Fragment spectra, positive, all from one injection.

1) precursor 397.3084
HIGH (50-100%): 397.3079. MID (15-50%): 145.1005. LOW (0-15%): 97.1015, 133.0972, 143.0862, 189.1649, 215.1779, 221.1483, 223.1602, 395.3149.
Best ion formula, uncertain: C27H41O2+. RT = 5.6 min

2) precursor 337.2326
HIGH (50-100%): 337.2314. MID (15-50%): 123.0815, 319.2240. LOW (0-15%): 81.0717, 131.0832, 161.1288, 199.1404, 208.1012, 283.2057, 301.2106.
Best ion formula, uncertain: C18H34NaO4+. This scan alone may not settle the call. RT = 5.6 min

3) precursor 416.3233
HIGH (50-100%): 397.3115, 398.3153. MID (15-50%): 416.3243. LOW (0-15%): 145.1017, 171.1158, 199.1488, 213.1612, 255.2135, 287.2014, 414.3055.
Not annotated. RT = 5.6 min

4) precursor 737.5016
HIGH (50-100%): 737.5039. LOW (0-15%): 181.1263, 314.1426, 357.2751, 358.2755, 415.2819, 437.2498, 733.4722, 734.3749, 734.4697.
Best ion formula, uncertain: C36H74NaO13+. Another ion of the same compound would help confirm this. RT = 5.6 min

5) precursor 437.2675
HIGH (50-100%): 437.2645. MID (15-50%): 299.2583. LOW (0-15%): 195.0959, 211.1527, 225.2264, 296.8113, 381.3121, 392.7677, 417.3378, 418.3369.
Best ion formula, uncertain: C21H42O7P+. This scan alone may not settle the call. RT = 5.6 min

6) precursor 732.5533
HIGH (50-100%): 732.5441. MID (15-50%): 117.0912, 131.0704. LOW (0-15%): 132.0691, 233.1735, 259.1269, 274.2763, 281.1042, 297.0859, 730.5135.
Best ion formula, uncertain: C36H78NO13+. This scan alone may not settle the call. RT = 5.6 min

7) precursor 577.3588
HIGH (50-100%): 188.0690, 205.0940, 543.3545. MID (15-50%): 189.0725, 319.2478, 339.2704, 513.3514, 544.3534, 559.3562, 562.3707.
Best ion formula, uncertain: C35H49N2O5+. RT = 5.6 min

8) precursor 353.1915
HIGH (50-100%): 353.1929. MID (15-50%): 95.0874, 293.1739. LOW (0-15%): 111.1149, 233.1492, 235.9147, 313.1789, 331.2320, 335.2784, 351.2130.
Composition C17H30NaO6+; not identified further. This scan alone may not settle the call. RT = 5.7 min

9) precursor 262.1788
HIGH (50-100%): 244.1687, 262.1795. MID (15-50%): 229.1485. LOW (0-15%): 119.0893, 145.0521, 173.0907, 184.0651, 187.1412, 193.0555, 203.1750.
C16H24NO2+; most likely C16H23NO2 as [M+H]+. No structure assigned. This scan alone may not settle the call. RT = 5.7 min.
Peak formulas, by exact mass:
262.1795: precursor
244.1687: C16H22NO+ (loss of H2O)

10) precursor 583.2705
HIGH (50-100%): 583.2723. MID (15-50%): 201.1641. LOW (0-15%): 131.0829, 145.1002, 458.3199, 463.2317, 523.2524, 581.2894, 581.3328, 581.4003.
Best ion formula, uncertain: C27H44NaO12+. This scan alone may not settle the call. RT = 5.7 min.
Peak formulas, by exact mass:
583.2723: precursor
201.1641: C15H21+
145.1002: C11H13+

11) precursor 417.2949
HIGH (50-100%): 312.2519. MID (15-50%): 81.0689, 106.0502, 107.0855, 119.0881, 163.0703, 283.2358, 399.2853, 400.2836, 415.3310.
C21H41N2O6+; most likely C21H40N2O6 as [M+H]+. No structure assigned. This scan alone may not settle the call. RT = 5.7 min.
Chance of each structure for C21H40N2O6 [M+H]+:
CCCCCCCCCCCCCC(O)CC(=O)NCC(=O)NC(CO)C(=O)O (in silico): 0.13
CC(C)CCCCCCCCCCC(O)CC(=O)NCC(=O)NC(CO)C(=O)O (in silico): 0.03
other: 0.84
Peak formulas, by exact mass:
399.2853: C21H39N2O5+ (loss of H2O)
312.2519: C18H34NO3+ (loss of C3H7NO3)
283.2358: C16H31N2O2+ (loss of C5H10O4)
163.0703: C5H11N2O4+
107.0855: C8H11+
106.0502: C3H8NO3+
81.0689: C6H9+

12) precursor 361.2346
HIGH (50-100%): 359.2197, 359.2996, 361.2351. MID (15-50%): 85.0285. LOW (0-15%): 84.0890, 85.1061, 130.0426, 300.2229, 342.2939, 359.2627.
Best ion formula, uncertain: C20H34NaO4+. This scan alone may not settle the call. RT = 5.7 min

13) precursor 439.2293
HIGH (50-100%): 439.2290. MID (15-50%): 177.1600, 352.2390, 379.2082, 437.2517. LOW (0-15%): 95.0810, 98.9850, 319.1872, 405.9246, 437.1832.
Composition C21H36NaO8+; not identified further. This scan alone may not settle the call. RT = 5.7 min

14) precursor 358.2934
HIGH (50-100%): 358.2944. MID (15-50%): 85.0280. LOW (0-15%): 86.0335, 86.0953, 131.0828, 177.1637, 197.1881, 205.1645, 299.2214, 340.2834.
Best ion formula, uncertain: C20H40NO4+. Likely class: Fatty Acyls. RT = 5.8 min.
Peak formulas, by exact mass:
358.2944: precursor
340.2834: C20H38NO3+ (loss of H2O)
299.2214: C17H31O4+ (loss of C3H9N)
197.1881: C13H25O+ (loss of C7H15NO3)
177.1637: C13H21+ (loss of C7H19NO4)
86.0953: C5H12N+
85.0280: C4H5O2+

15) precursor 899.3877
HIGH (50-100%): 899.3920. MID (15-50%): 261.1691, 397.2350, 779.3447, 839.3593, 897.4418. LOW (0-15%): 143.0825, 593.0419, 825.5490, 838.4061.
Best ion formula, uncertain: C41H64NaO20+. This scan alone may not settle the call. RT = 5.8 min.
Peak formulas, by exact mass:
899.3920: precursor
839.3593: C39H60NaO18+ (loss of C2H4O2)
261.1691: C13H25O5+

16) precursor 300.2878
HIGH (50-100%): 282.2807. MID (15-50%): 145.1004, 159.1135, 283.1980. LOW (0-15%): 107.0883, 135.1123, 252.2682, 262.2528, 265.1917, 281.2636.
Best ion formula, uncertain: C18H38NO2+. RT = 5.8 min

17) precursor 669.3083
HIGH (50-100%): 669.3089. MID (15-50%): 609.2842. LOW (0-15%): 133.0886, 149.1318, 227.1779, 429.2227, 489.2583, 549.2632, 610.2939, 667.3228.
Precursor loses C2H4O2 to 609.2842. Small ions: 149.1318 C11H17+. RT = 5.8 min

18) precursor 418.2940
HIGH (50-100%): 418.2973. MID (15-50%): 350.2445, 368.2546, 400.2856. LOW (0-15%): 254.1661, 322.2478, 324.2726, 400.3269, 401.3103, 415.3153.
Best ion formula, uncertain: C25H40NO4+. RT = 5.9 min.
Chance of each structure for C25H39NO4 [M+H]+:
COC1CC(=O)C23C(=O)NC(CC(C)C)C2C(C)C(C)=CC3C=C(C)CCCC1O: 0.20
other: 0.80
Peak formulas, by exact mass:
418.2973: precursor
400.2856: C25H38NO3+ (loss of H2O)
368.2546: C24H34NO2+ (loss of CH6O2)
350.2445: C24H32NO+ (loss of CH8O3)

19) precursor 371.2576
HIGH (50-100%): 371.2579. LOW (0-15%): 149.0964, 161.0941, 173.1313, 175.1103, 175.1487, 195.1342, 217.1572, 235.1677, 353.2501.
Likely 3-oxochola-4,6-dien-24-oate, CC(CCC(=O)O)C1CCC2C3C=CC4=CC(=O)CCC4(C)C3CCC12C (C24H34O3, [M+H]+). Likely class: Steroids and steroid derivatives. RT = 5.9 min.
Chance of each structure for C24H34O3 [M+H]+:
3-oxochola-4,6-dien-24-oate, CC(CCC(=O)O)C1CCC2C3C=CC4=CC(=O)CCC4(C)C3CCC12C: 0.82
C=CCC1CC2=CC(=O)CCC2(C)C2CCC3(C)C(CC(=O)O)CCC3C12: 0.03
other: 0.15
Peak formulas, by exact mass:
371.2579: precursor
235.1677: C15H23O2+ (loss of C9H12O)
217.1572: C15H21O+ (loss of C9H14O2)
175.1487: C13H19+ (loss of C11H16O3)
175.1103: C12H15O+ (loss of C12H20O2)
173.1313: C13H17+ (loss of C11H18O3)
161.0941: C11H13O+
149.0964: C10H13O+

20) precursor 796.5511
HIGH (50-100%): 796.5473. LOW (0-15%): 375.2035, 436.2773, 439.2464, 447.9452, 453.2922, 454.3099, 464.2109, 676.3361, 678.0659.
Best ion formula, uncertain: C42H80NNaO9P+. Another ion of the same compound would help confirm this. RT = 5.9 min

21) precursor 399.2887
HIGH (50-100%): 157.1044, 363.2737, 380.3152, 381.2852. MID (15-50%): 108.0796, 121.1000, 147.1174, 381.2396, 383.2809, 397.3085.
Best ion formula, uncertain: C26H39O3+. This scan alone may not settle the call. Much of the strong signal is not assigned to this ion. RT = 5.9 min

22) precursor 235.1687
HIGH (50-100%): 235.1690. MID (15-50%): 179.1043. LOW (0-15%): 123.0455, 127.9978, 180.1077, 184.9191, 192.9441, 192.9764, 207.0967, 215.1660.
Best ion formula, uncertain: C15H23O2+. RT = 6.0 min

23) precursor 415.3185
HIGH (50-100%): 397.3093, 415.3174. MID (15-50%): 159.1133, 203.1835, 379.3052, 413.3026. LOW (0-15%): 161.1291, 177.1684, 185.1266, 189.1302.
Best ion formula, uncertain: C27H43O3+. RT = 6.0 min

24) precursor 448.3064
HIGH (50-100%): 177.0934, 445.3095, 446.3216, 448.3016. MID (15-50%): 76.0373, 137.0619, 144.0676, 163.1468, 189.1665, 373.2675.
Best ion formula, uncertain: C26H42NO5+. This scan alone may not settle the call. Much of the strong signal is not assigned to this ion. RT = 6.0 min

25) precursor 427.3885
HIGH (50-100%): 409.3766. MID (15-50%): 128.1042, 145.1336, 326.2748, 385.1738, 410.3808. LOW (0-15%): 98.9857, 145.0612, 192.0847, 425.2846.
Best ion formula, uncertain: C25H51N2O3+. RT = 6.0 min.
Chance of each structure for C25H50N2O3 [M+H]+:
CCCCCCCCCCCCCCCC(O)CC(=O)NCCCCCNC(C)=O (in silico): 0.09
12-hydroxy-N-[4-(propanoylamino)butyl]octadecanamide, CCCCCCC(O)CCCCCCCCCCC(=O)NCCCCNC(=O)CC: 0.04
other: 0.87
Peak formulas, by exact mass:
409.3766: C25H49N2O2+ (loss of H2O)
145.1336: C7H17N2O+
145.0612: C5H9N2O3+

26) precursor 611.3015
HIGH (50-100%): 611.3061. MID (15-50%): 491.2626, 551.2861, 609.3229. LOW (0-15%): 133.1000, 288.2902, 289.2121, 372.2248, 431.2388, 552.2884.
Best ion formula, uncertain: C29H48NaO12+. This scan alone may not settle the call. RT = 6.0 min.
Peak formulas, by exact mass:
611.3061: precursor
551.2861: C29H43O10+ (loss of H5NaO2)
431.2388: C23H36NaO6+ (loss of C6H12O6)
133.1000: C10H13+

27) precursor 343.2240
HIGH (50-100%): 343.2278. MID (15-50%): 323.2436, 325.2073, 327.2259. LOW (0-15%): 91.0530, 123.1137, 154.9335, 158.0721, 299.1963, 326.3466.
Best ion formula, uncertain: C22H31O3+. This scan alone may not settle the call. RT = 6.0 min

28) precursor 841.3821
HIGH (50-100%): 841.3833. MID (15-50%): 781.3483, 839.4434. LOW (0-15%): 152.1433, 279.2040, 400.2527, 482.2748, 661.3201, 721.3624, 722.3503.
Best ion formula, uncertain: C41H54N8NaO10+. This scan alone may not settle the call. RT = 6.1 min.
Peak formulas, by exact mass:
841.3833: precursor
781.3483: C40H50N6NaO9+ (loss of CH4N2O)
152.1433: C10H18N+

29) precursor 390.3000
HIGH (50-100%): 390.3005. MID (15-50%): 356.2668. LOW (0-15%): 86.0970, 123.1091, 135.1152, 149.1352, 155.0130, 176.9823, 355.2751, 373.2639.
Best ion formula, uncertain: C24H40NO3+. RT = 6.1 min

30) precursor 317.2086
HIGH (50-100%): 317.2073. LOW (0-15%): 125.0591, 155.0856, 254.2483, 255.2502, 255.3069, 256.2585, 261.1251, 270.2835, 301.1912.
Best ion formula, uncertain: C20H29O3+. This scan alone may not settle the call. RT = 6.1 min

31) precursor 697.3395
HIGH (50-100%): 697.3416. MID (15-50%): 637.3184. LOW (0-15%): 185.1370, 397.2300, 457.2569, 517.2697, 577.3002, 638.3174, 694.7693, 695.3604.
Best ion formula, uncertain: C33H54NaO14+. This scan alone may not settle the call. RT = 6.1 min.
Peak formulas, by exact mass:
697.3416: precursor
517.2697: C27H42NaO8+ (loss of C6H12O6)
397.2300: C23H34NaO4+

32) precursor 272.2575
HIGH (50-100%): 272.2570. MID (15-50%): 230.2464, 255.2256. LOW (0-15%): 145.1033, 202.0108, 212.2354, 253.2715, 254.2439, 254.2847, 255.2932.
Composition C16H34NO2+; not identified further. RT = 6.1 min

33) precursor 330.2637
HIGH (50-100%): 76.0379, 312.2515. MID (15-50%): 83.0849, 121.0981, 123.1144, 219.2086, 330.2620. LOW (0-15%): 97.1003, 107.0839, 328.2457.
[M+H]+ of C18H35NO4; a weak lead is 3-hydroxyhexadecanoyl glycine, CCCCCCCCCCCCCC(O)CC(=O)NCC(=O)O or something close to it. Likely class: Carboxylic acids and derivatives. RT = 6.1 min.
Chance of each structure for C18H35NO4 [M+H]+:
3-hydroxyhexadecanoyl glycine, CCCCCCCCCCCCCC(O)CC(=O)NCC(=O)O: 0.55
other: 0.45
Peak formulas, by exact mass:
330.2620: precursor
312.2515: C18H34NO3+ (loss of H2O)
219.2086: C16H27+ (loss of C2H9NO4)
123.1144: C9H15+
107.0839: C8H11+
97.1003: C7H13+
83.0849: C6H11+
76.0379: C2H6NO2+

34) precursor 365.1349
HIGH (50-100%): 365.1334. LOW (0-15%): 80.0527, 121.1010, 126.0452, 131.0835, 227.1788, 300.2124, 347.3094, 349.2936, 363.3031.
Best ion formula, uncertain: C20H22NaO5+. Another ion of the same compound would help confirm this. RT = 6.1 min

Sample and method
Sample origin: Homo sapiens
MS platform: maXis
Study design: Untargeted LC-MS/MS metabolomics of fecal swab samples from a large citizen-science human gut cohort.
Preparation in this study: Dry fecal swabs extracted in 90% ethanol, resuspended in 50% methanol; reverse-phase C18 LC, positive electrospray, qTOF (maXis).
Clinical group: unhealthy (not otherwise specified)
Material: feces
Extract: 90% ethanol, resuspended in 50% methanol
Project: AmericanGut3K dataset
Accession: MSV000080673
